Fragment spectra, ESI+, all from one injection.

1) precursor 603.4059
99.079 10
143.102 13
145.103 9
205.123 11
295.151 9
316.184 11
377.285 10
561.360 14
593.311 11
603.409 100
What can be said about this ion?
Best ion formula, uncertain: C30H60NaO10+. Another ion of the same compound would help confirm this. RT = 353 s

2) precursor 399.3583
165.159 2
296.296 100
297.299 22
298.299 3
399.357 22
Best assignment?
[M+H]+ of C23H46N2O3; probably pendecamaine, CCCCCCCCCCCCCCCC(=O)NCCC[N+](C)(C)CC(=O)[O-] or a near isomer. Class: Carboxylic acids and derivatives. RT = 351 s.
Peaks:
  296.296 C19H38NO+
  399.357 C23H47N2O3+ (precursor)
Possible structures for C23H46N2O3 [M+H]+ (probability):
  0.80 pendecamaine, CCCCCCCCCCCCCCCC(=O)NCCC[N+](C)(C)CC(=O)[O-]
  0.20 none of these

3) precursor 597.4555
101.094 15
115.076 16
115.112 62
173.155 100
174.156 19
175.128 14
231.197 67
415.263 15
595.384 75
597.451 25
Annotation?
Best ion formula, uncertain: C31H65O10+. Class: Organooxygen compounds. RT = 390 s.
Peaks:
  115.076 C6H11O2+
  115.112 C7H15O+
  173.155 C10H21O2+
  231.197 C13H27O3+
  597.451 C31H65O10+ (precursor)
Possible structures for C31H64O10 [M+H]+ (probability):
  0.20 CCCCOC(C)COC(C)COC(C)COC(C)COC(C)COC(C)COC(C)COC(C)COC(C)CO
  0.18 CCCCOCC(C)OCC(C)OCC(C)OCC(C)OCC(C)OCC(C)OCC(C)OCC(C)OCC(C)O
  0.62 none of these

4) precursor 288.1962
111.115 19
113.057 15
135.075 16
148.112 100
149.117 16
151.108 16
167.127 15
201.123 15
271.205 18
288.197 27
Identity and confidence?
By mass alone: 111.115 C8H15+. Tentative formulas, best first: C18H26NO2+ (32% of fragment height). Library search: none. RT = 356 s

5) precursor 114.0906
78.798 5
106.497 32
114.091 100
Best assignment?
Best ion formula, uncertain: C6H12NO+. A better scan would help confirm this. RT = 348 s

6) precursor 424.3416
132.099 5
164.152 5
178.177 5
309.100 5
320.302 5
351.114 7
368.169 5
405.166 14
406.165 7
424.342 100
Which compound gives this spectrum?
Formula: undetermined. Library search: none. RT = 354 s

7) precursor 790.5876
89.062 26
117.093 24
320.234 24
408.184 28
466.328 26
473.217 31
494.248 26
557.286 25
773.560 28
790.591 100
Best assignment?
Best ion formula, uncertain: C39H84NO14+. Another ion of the same compound would help confirm this. RT = 353 s

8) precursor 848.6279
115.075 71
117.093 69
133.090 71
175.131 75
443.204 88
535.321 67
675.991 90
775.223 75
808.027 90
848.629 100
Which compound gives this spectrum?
Best ion formula, uncertain: C42H90NO15+. Another ion of the same compound would help confirm this. RT = 369 s

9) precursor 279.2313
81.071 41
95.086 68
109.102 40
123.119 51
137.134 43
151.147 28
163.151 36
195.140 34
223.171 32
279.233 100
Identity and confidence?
Composition C18H31O2+; not identified further. RT = 354 s

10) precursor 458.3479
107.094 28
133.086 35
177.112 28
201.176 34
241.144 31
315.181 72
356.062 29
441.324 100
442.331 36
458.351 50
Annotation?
Precursor loses NH3 to 441.324. Formula: undetermined. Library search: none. RT = 389 s

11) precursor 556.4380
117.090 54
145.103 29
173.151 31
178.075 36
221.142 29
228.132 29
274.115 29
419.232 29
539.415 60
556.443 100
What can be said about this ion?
Composition C28H62NO9+; not identified further. A better scan would help confirm this. RT = 373 s

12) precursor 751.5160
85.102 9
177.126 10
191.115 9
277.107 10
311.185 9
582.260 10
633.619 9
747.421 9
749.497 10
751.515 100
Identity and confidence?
Best ion formula, uncertain: C37H76NaO13+. Another ion of the same compound would help confirm this. RT = 382 s

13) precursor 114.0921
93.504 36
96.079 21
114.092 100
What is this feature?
Composition C6H12NO+; not identified further. A better scan would help confirm this. RT = 371 s

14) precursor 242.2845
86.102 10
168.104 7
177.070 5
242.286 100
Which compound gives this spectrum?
Composition C16H36N+; not identified further. RT = 359 s

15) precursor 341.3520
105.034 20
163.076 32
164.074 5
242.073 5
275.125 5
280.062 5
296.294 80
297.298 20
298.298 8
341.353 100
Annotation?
Ion C21H45N2O+, likely [M+H]+ of C21H44N2O; structure open. Class: Fatty Acyls. A better scan would help confirm this. RT = 356 s.
Peaks:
  296.294 C19H38NO+ (C2H7N lost)
  341.353 C21H45N2O+ (precursor)
Possible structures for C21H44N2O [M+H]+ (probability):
  0.40 N-[3-(dimethylamino)propyl]hexadecanamide, CCCCCCCCCCCCCCCC(=O)NCCCN(C)C
  0.05 N-[2-(dimethylamino)ethyl]heptadecanamide, CCCCCCCCCCCCCCCCC(=O)NCCN(C)C
  0.55 none of these

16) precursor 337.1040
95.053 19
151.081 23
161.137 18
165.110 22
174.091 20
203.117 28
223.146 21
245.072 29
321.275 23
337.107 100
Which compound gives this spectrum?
Best ion formula, uncertain: C18H18NaO5+. Another ion of the same compound would help confirm this. RT = 373 s

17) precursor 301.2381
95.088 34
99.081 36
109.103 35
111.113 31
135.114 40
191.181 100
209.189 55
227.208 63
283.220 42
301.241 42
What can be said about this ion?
Best ion formula, uncertain: C17H33O4+. A better scan would help confirm this. Much of the strong signal is not assigned to this ion. RT = 366 s

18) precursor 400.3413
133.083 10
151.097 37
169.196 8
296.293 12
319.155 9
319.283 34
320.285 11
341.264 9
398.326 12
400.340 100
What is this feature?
Best ion formula, uncertain: C23H46NO4+. RT = 370 s

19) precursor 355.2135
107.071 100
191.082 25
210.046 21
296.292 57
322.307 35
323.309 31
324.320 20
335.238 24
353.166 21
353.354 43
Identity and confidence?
Best ion formula, uncertain: C16H35O6S+. A better scan would help confirm this. Much of the strong signal is not assigned to this ion. RT = 365 s

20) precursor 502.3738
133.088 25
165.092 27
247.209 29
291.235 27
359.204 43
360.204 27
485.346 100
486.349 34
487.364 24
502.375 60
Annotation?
Best ion formula, uncertain: C27H52NO7+. RT = 388 s.
Peaks:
  165.092 C10H13O2+
  247.209 C17H27O+
  359.204 C18H31O7+
  360.204 C17H30NO7+
  485.346 C27H49O7+ (NH3 lost)
  502.375 C27H52NO7+ (precursor)

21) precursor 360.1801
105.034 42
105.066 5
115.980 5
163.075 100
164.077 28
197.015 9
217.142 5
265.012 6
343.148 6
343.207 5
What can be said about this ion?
Composition C20H26NO5+; not identified further. A better scan would help confirm this. RT = 363 s.
Peaks:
  105.034 C7H5O+
  163.075 C10H11O2+
  217.142 C11H21O4+

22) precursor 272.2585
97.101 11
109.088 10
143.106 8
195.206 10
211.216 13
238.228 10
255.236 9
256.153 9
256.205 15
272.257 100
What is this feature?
Composition C16H34NO2+; not identified further. RT = 365 s

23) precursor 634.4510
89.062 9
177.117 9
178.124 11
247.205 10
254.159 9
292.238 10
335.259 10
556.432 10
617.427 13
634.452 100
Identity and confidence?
Best ion formula, uncertain: C33H64NO10+. RT = 386 s.
Peaks:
  89.062 C4H9O2+
  178.124 C11H16NO+
  247.205 C17H27O+
  254.159 C10H24NO6+
  335.259 C21H35O3+
  617.427 C33H61O10+ (NH3 lost)
  634.452 C33H64NO10+ (precursor)

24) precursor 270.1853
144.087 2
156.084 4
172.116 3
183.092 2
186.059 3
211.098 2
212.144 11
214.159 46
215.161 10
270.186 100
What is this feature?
Ion C18H24NO+, likely [M+H]+ of C18H23NO; structure open. A better scan would help confirm this. RT = 385 s.
Peaks:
  212.144 C15H18N+ (C3H6O lost)
  214.159 C15H20N+ (C3H4O lost)
  270.186 C18H24NO+ (precursor)

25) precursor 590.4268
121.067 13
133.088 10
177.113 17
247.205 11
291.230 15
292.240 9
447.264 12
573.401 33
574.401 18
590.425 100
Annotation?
Best ion formula, uncertain: C31H60NO9+. RT = 386 s.
Peaks:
  121.067 C8H9O+
  247.205 C17H27O+
  291.230 C19H31O2+
  447.264 C22H39O9+
  573.401 C31H57O9+ (NH3 lost)
  574.401 C30H56NO9+ (CH4 lost)
  590.425 C31H60NO9+ (precursor)

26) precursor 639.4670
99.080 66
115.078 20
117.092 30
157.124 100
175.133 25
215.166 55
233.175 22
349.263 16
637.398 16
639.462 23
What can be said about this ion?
Best ion formula, uncertain: C33H67O11+. RT = 372 s.
Peaks:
  99.080 C6H11O+
  117.092 C6H13O2+
  157.124 C9H17O2+
  175.133 C9H19O3+
  215.166 C12H23O3+
  233.175 C12H25O4+
  349.263 C18H37O6+
  639.462 C33H67O11+ (precursor)
Possible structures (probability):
  0.16 PPG (11), CC(O)COC(C)COC(C)COC(C)COC(C)COC(C)COC(C)COC(C)COC(C)COC(C)COC(C)CO as [M+H-H2O]+
  0.03 CCC(C)(C)C(=O)OCC(C)OCC(C)OCC(C)OCC(C)OCC(C)OCC(C)OCC(C)OCC(C)OCC(C)O as [M+H]+
  0.81 none of these

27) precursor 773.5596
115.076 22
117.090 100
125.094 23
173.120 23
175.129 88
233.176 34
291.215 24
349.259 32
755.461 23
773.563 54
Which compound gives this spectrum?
Best ion formula, uncertain: C39H81O14+. A better scan would help confirm this. RT = 352 s

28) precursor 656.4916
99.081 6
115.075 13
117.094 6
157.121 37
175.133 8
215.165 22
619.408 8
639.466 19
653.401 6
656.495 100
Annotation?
Ion C33H70NO11+, likely [M+NH4]+ of C33H66O11; structure open. A better scan would help confirm this. RT = 373 s.
Peaks:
  99.081 C6H11O+
  115.075 C6H11O2+
  157.121 C9H17O2+
  175.133 C9H19O3+
  215.165 C12H23O3+
  639.466 C33H67O11+ (NH3 lost)
  656.495 C33H70NO11+ (precursor)

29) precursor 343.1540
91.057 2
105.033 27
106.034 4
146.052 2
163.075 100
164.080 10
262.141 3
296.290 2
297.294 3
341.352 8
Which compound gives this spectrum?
Tentatively Di(propylene glycol) dibenzoate, CC(COCC(C)OC(=O)c1ccccc1)OC(=O)c1ccccc1 (C20H22O5, [M+H]+). A better scan would help confirm this. RT = 364 s.
Peaks:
  105.033 C7H5O+
  163.075 C10H11O2+
Possible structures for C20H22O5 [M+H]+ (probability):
  0.50 Di(propylene glycol) dibenzoate, CC(COCC(C)OC(=O)c1ccccc1)OC(=O)c1ccccc1
  0.06 2-(2-benzoyloxypropoxy)propyl benzoate, CC(COC(=O)c1ccccc1)OCC(C)OC(=O)c1ccccc1
  0.06 3-(3-benzoyloxypropoxy)propyl benzoate, O=C(OCCCOCCCOC(=O)c1ccccc1)c1ccccc1
  0.03 3-(2-benzoyloxypropoxy)propyl benzoate, CC(COCCCOC(=O)c1ccccc1)OC(=O)c1ccccc1
  0.35 none of these

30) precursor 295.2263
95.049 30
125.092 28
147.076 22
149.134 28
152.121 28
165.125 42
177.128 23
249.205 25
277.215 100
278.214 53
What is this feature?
Best ion formula, uncertain: C18H31O3+. Much of the strong signal is not assigned to this ion. RT = 367 s

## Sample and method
Source: Homo sapiens
Acquired on: maXis
Clinical group: healthy
Method: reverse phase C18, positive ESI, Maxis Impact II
Material: skin swab, armpit
Time: Week 9
Dataset: Lululemon clothes study
MassIVE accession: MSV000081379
